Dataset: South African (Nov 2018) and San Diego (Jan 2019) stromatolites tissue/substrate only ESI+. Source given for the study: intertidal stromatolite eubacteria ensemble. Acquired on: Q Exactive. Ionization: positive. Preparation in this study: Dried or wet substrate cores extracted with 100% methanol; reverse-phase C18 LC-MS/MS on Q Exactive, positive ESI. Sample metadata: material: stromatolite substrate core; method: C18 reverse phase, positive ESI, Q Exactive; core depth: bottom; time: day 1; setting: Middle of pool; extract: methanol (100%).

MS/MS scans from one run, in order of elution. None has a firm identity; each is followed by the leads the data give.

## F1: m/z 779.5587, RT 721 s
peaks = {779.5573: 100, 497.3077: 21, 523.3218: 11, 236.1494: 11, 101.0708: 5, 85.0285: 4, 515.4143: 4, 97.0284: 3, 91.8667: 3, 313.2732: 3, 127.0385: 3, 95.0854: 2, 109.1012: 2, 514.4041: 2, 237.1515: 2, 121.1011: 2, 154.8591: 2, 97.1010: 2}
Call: Best ion formula, uncertain: C43H81NaO8P+. This scan alone may not settle the call.

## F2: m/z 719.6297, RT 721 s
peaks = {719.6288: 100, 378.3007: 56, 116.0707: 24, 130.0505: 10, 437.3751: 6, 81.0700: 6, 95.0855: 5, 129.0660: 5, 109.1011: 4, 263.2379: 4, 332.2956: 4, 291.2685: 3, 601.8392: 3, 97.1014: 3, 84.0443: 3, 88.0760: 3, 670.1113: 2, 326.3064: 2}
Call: Best ion formula, uncertain: C44H83N2O5+.
Fragment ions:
  m/z 81.0700 C6H9+
  m/z 84.0443 C4H6NO+
  m/z 88.0760 C4H10NO+
  m/z 95.0855 C7H11+
  m/z 97.1014 C7H13+
  m/z 109.1011 C8H13+
  m/z 116.0707 C5H10NO2+
  m/z 129.0660 C5H9N2O2+
  m/z 130.0505 C5H8NO3+
  m/z 263.2379 C18H31O+
  m/z 291.2685 C20H35O+
  m/z 332.2956 C22H38NO+
  m/z 378.3007 C23H40NO3+
  m/z 437.3751 C26H49N2O3+
  m/z 719.6288 C44H83N2O5+ precursor

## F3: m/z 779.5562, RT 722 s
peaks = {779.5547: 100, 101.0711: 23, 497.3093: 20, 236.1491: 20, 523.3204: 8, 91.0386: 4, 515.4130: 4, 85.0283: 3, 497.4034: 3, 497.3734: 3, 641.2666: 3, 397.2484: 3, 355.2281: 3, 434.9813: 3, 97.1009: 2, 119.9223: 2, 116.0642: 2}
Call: Tentatively the lipid PS 34:1 (C40H76NO10P, [M+NH4]+).
Fragment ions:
  m/z 85.0283 C4H5O2+
  m/z 91.0386 C3H7O3+
  m/z 97.1009 C7H13+
  m/z 101.0711 C4H9N2O+
  m/z 236.1491 C10H22NO5+
  m/z 355.2281 C23H31O3+
  m/z 779.5547 C40H80N2O10P+ precursor

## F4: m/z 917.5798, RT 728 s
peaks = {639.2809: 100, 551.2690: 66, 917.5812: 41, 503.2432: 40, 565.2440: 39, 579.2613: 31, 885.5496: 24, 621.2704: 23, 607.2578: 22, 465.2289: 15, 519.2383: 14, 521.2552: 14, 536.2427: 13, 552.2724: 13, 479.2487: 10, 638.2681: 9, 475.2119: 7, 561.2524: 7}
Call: Best ion formula, uncertain: C56H77N4O7+.
Fragment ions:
  m/z 536.2427 C34H34NO5+
  m/z 551.2690 C35H37NO5+•
  m/z 561.2524 C34H33N4O4+
  m/z 565.2440 C33H33N4O5+
  m/z 579.2613 C34H35N4O5+
  m/z 607.2578 C35H35N4O6+
  m/z 621.2704 C36H37N4O6+
  m/z 639.2809 C36H39N4O7+
  m/z 885.5496 C55H73N4O6+ (CH4O lost)
  m/z 917.5812 C56H77N4O7+ precursor
Ranked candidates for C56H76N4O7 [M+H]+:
  C=Cc1c(C)c2cc3nc(c4c5nc(cc6[nH]c(cc1[nH]2)c(C)c6CC)C(C)=C5C(=O)OC4(OC)C(=O)OC)C(CCC(=O)OCC=C(C)CCCC(C)CCCC(C)CCCC(C)C)C3C (27%)
  C=Cc1c2[nH]c(c1C)C=C1N=C(C(=C(O)C(=O)OC)C3=NC(=CC4=NC(=C2)C(C)=C4CC)C(C)=C3C(=O)OC)C(CCC(=O)OCC=C(C)CCCC(C)CCCC(C)CCCC(C)C)C1C (4%)
  something else (69%)

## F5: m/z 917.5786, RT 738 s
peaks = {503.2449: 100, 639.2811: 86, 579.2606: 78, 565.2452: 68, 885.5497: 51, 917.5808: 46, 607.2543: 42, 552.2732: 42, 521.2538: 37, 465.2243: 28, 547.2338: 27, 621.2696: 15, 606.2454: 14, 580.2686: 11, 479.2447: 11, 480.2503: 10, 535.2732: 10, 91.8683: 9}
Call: Best ion formula, uncertain: C56H77N4O7+.
Fragment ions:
  m/z 465.2243 C26H31N3O5+•
  m/z 480.2503 C27H34N3O5+
  m/z 535.2732 C33H35N4O3+
  m/z 547.2338 C33H31N4O4+
  m/z 565.2452 C33H33N4O5+
  m/z 579.2606 C34H35N4O5+
  m/z 580.2686 C36H38NO6+
  m/z 606.2454 C35H34N4O6+•
  m/z 607.2543 C35H35N4O6+
  m/z 621.2696 C36H37N4O6+
  m/z 639.2811 C36H39N4O7+
  m/z 885.5497 C55H73N4O6+ (CH4O lost)
  m/z 917.5808 C56H77N4O7+ precursor
Ranked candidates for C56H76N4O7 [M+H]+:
  C=Cc1c(C)c2cc3nc(c4c5nc(cc6[nH]c(cc1[nH]2)c(C)c6CC)C(C)=C5C(=O)OC4(OC)C(=O)OC)C(CCC(=O)OCC=C(C)CCCC(C)CCCC(C)CCCC(C)C)C3C (27%)
  C=Cc1c2[nH]c(c1C)C=C1N=C(C(=C(O)C(=O)OC)C3=NC(=CC4=NC(=C2)C(C)=C4CC)C(C)=C3C(=O)OC)C(CCC(=O)OCC=C(C)CCCC(C)CCCC(C)CCCC(C)C)C1C (4%)
  something else (69%)

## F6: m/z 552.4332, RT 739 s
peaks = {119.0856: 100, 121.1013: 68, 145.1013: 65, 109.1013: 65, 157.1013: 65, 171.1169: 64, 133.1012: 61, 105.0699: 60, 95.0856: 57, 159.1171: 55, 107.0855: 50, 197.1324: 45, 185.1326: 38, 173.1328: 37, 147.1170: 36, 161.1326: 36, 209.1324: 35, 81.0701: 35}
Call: Fragments with one fitting formula: 173.1328 C13H17+, 171.1169 C13H15+, 161.1326 C12H17+, 159.1171 C12H15+, 157.1013 C12H13+, 147.1170 C11H15+, 145.1013 C11H13+, 133.1012 C10H13+, 121.1013 C9H13+, 119.0856 C9H11+, 109.1013 C8H13+, 107.0855 C8H11+, 105.0699 C8H9+, 95.0856 C7H11+, 81.0701 C6H9+.

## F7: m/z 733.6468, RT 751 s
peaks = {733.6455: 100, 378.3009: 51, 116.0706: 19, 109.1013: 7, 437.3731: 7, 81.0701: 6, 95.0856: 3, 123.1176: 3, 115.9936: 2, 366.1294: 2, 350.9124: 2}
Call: Candidate ion formulas, none certain: C45H85N2O5+ (89% of fragment height). If C45H85N2O5+: assigned ions: 437.3731 C26H49N2O3+, 378.3009 C23H40NO3+, 123.1176 C9H15+, 116.0706 C5H10NO2+, 109.1013 C8H13+, 95.0856 C7H11+, 81.0701 C6H9+.

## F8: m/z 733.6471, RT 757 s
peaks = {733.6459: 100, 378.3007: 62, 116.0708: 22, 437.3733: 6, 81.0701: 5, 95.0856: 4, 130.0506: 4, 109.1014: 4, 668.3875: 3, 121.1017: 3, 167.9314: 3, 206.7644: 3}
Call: Fragments with one fitting formula: 130.0506 C5H8NO3+, 116.0708 C5H10NO2+, 109.1014 C8H13+, 95.0856 C7H11+, 81.0701 C6H9+. Candidate ion formulas, none certain: C45H85N2O5+ (83% of fragment height).

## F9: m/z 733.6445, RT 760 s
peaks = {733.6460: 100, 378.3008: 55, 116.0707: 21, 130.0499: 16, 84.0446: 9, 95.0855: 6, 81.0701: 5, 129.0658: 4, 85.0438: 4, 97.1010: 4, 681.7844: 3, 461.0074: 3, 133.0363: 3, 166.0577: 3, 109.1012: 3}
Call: Fragments with one fitting formula: 130.0499 C5H8NO3+, 129.0658 C5H9N2O2+, 116.0707 C5H10NO2+, 109.1012 C8H13+, 97.1010 C7H13+, 95.0855 C7H11+, 84.0446 C4H6NO+, 81.0701 C6H9+. Often a marker: 84.0446 (glutamate or glutamine fragment); isomers are possible. Candidate ion formulas, none certain: C45H85N2O5+ (86% of fragment height).

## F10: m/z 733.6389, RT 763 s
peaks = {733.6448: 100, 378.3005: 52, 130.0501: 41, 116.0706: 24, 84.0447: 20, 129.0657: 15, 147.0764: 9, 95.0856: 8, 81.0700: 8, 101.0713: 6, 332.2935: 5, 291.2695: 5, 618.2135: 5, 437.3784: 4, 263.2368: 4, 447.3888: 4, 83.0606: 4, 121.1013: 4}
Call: Fragments with one fitting formula: 147.0764 C5H11N2O3+, 130.0501 C5H8NO3+, 129.0657 C5H9N2O2+, 121.1013 C9H13+, 116.0706 C5H10NO2+, 101.0713 C4H9N2O+, 95.0856 C7H11+, 84.0447 C4H6NO+, 83.0606 C4H7N2+, 81.0700 C6H9+. Often a marker: 84.0447 (glutamate or glutamine fragment); isomers are possible.

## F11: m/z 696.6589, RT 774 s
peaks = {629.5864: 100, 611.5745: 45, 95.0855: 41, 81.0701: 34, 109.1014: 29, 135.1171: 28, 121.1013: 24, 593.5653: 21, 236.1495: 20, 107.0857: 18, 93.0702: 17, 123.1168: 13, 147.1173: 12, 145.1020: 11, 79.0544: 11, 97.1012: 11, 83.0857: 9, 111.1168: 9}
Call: Fragments with one fitting formula: 147.1173 C11H15+, 145.1020 C11H13+, 135.1171 C10H15+, 123.1168 C9H15+, 121.1013 C9H13+, 111.1168 C8H15+, 109.1014 C8H13+, 107.0857 C8H11+, 97.1012 C7H13+, 95.0855 C7H11+, 93.0702 C7H9+, 83.0857 C6H11+, 81.0701 C6H9+, 79.0544 C6H7+.

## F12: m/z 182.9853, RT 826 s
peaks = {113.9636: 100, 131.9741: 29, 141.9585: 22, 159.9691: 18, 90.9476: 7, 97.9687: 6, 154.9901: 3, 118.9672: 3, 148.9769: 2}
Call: Reads as inorganic or metal-containing ion.

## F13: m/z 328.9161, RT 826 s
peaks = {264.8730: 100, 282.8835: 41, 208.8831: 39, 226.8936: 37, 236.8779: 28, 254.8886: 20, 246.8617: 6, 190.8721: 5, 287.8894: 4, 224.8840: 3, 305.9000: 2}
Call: Reads as inorganic or metal-containing ion.

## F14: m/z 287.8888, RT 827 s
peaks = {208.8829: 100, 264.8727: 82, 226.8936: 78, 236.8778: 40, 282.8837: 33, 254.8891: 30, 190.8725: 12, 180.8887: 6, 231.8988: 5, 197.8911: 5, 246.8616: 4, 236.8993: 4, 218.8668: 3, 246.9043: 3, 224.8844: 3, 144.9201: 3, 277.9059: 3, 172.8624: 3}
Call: Reads as inorganic or metal-containing ion.

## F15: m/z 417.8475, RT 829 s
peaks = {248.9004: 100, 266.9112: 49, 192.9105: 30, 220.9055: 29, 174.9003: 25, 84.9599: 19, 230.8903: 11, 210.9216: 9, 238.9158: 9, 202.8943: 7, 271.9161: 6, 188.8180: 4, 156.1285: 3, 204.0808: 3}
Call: Reads as inorganic or metal-containing ion.

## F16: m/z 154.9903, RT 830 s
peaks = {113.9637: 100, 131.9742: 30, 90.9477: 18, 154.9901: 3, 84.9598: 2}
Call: Reads as inorganic or metal-containing ion.

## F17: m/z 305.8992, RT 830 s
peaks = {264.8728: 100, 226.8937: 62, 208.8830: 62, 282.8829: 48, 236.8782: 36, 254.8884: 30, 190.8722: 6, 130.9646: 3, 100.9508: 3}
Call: Reads as inorganic or metal-containing ion.

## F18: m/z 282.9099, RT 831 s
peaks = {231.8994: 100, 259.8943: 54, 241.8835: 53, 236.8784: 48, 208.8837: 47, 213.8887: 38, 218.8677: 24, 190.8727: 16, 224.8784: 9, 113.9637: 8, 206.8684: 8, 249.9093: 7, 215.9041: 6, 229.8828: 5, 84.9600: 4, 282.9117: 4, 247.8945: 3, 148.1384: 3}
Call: Reads as inorganic or metal-containing ion.

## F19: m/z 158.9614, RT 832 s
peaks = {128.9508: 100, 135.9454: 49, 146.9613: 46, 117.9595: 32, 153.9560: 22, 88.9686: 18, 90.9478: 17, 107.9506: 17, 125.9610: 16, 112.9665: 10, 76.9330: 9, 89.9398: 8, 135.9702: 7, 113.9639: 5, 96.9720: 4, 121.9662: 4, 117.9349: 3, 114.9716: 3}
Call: Reads as inorganic or metal-containing ion.

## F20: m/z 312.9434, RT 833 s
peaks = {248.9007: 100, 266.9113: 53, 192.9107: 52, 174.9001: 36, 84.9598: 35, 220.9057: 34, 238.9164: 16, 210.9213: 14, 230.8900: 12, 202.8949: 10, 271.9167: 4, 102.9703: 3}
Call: Reads as inorganic or metal-containing ion.

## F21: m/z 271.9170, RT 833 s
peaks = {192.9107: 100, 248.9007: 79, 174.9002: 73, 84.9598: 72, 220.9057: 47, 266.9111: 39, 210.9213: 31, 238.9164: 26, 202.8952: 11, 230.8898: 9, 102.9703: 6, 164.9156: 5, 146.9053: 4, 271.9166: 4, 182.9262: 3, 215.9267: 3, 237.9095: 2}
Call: Reads as inorganic or metal-containing ion.

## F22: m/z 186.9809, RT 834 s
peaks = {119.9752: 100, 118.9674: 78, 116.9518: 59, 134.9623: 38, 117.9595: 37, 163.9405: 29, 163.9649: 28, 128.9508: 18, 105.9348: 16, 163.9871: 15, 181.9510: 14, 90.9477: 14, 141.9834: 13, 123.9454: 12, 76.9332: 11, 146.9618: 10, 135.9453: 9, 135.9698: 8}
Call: Reads as inorganic or metal-containing ion.

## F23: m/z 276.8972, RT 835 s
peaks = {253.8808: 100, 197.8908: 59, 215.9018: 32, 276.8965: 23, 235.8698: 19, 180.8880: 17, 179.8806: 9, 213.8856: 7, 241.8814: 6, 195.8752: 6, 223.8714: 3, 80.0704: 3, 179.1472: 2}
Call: Reads as inorganic or metal-containing ion.

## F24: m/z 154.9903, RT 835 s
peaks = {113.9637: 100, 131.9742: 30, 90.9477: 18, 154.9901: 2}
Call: Reads as inorganic or metal-containing ion.

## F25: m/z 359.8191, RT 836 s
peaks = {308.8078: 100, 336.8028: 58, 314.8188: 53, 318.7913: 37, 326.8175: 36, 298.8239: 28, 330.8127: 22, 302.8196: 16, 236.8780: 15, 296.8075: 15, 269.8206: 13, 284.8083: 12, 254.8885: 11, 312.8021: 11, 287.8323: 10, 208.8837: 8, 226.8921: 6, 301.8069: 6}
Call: Reads as inorganic or metal-containing ion.
